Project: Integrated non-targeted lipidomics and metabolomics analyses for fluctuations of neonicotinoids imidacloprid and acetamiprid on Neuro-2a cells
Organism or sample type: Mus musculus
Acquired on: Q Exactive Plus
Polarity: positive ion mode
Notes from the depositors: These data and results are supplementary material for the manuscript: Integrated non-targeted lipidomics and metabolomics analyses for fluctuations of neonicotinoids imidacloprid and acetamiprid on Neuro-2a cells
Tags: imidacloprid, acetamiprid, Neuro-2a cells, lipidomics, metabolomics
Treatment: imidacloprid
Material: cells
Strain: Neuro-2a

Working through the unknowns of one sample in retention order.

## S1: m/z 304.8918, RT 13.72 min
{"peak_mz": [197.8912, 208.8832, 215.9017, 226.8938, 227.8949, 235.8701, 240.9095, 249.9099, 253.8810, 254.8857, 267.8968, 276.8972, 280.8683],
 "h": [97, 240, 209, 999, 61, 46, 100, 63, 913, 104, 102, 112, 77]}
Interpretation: Reads as inorganic or metal-containing ion.

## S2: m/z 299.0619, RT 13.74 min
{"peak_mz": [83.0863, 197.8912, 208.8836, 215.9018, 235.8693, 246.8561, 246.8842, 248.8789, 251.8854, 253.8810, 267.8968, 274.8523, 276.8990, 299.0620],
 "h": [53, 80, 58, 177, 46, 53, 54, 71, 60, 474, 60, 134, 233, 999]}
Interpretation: Reads as inorganic or metal-containing ion.

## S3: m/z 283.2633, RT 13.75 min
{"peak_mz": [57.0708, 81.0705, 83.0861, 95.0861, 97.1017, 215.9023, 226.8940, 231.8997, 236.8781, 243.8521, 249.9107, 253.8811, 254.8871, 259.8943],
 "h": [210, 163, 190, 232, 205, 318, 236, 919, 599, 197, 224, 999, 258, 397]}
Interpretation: Tentative composition C18H35O2+. Some main peaks are unassigned, so the spectrum may be mixed.

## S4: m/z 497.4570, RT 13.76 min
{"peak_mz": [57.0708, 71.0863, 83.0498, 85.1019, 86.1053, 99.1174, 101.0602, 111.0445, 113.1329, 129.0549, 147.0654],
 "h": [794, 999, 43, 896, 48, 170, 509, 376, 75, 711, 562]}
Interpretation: Fragments with one fitting formula: 129.0549 C6H9O3+, 113.1329 C8H17+, 111.0445 C6H7O2+, 101.0602 C5H9O2+, 99.1174 C7H15+, 85.1019 C6H13+, 71.0863 C5H11+.

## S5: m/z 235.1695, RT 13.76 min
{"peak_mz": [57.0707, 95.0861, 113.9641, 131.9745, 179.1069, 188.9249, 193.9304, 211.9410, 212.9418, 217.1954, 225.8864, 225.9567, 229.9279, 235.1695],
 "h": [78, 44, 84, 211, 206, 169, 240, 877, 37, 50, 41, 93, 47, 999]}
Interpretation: Tentative composition C15H23O2+. The call may need more than this one scan. Some main peaks are unassigned, so the spectrum may be mixed.

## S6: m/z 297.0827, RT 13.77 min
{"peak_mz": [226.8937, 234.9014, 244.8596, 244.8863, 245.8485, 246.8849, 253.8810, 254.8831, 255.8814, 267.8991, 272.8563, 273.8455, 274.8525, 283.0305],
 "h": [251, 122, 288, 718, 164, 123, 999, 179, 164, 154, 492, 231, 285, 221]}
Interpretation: Unknown.

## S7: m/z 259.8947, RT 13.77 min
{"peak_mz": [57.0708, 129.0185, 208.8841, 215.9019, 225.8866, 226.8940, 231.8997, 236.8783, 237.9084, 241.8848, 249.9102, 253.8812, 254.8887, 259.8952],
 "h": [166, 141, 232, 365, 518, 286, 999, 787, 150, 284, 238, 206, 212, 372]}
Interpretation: Reads as inorganic or metal-containing ion.

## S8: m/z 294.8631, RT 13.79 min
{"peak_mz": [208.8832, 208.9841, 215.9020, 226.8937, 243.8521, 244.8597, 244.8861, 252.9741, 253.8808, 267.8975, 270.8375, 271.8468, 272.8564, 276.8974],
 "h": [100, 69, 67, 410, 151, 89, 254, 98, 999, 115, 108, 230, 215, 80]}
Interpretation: Reads as inorganic or metal-containing ion.
